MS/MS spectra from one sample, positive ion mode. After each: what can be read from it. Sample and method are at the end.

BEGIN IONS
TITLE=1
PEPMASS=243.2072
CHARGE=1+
81.070 8 C6H9+
83.086 4 C6H11+
85.065 4 C5H9O+
95.086 7 C7H11+
97.101 4
107.086 4
121.101 5 C9H13+
161.132 3
163.148 12 C12H19+ (loss of CH8N2O2)
173.132 4
180.175 23 C12H22N+ (loss of CH5NO2)
181.159 6 C12H21O+ (loss of CH6N2O)
197.012 5
198.185 4 C12H24NO+ (loss of CH3NO)
208.170 4 C13H22NO+ (loss of H2O + NH3)
215.023 2
226.180 100 C13H24NO2+ (loss of NH3)
243.207 7 precursor
END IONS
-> Likely formula C13H26N2O2 ([M+H]+, ion C13H27N2O2+). Class: Fatty Acyls. It comes off at 505 s.
Candidates for C13H26N2O2 [M+H]+, with the chance of each: 0.39 tridecanediamide, NC(=O)CCCCCCCCCCCC(N)=O; 0.61 other

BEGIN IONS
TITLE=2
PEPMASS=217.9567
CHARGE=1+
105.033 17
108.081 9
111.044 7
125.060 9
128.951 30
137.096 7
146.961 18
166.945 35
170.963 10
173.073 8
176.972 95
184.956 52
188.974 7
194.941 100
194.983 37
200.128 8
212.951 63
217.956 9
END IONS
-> Unassigned. It comes off at 504 s.

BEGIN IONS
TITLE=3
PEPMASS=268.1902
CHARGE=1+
81.070 5 C6H9+
83.086 9 C6H11+
93.070 6 C7H9+
96.995 6
99.044 6 C5H7O2+
105.932 5
107.085 5 C8H11+
109.883 5
154.123 47 C9H16NO+
221.905 23
226.256 7
232.170 7 C15H22NO+ (loss of 2 H2O)
245.070 30
250.150 6
250.180 34 C15H24NO2+ (loss of H2O)
268.190 100 precursor
END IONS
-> Likely formula C15H25NO3 ([M+H]+, ion C15H26NO3+). It comes off at 527 s.

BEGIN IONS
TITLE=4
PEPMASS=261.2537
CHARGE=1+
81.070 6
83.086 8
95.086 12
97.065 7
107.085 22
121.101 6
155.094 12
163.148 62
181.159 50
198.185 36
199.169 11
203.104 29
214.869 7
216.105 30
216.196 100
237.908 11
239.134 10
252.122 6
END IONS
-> Mass differences fit C2H7N to 216.196. Low-mass fragments fit 83.086 C6H11+. It comes off at 530 s.

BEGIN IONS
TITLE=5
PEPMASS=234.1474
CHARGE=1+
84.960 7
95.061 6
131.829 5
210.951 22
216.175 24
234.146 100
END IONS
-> Ion formula probably C12H21NNaO2+. This ion alone may not settle the call. It comes off at 510 s.

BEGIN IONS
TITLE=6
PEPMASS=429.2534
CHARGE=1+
81.070 2
97.101 2
104.041 2
184.155 2
195.091 13 C13H11N2+
207.091 13 C14H11N2+
208.100 53 C14H12N2+•
240.089 10 C14H12N2O2+•
297.840 2
399.672 2
429.254 100 precursor
END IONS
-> Ion formula probably C28H33N2O2+. It comes off at 527 s.

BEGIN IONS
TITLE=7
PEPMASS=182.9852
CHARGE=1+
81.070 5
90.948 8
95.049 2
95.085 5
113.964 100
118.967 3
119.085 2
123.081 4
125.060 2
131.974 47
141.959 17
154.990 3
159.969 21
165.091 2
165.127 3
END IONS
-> No annotation. It comes off at 521 s.

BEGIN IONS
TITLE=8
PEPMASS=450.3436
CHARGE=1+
81.034 5 C5H5O+
81.070 20 C6H9+
83.086 6 C6H11+
85.028 11 C4H5O2+
95.086 11 C7H11+
97.101 5 C7H13+
109.101 7 C8H13+
240.269 8 C16H34N+
252.267 9
270.279 100 C17H36NO+
288.290 90 C17H38NO2+
312.289 8 C19H38NO2+
328.860 6
368.692 7
389.192 8
432.334 6 C23H46NO6+ (loss of H2O)
444.773 6
450.343 32 precursor
END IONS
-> Likely formula C23H47NO7 ([M+H]+, ion C23H48NO7+). It comes off at 516 s.
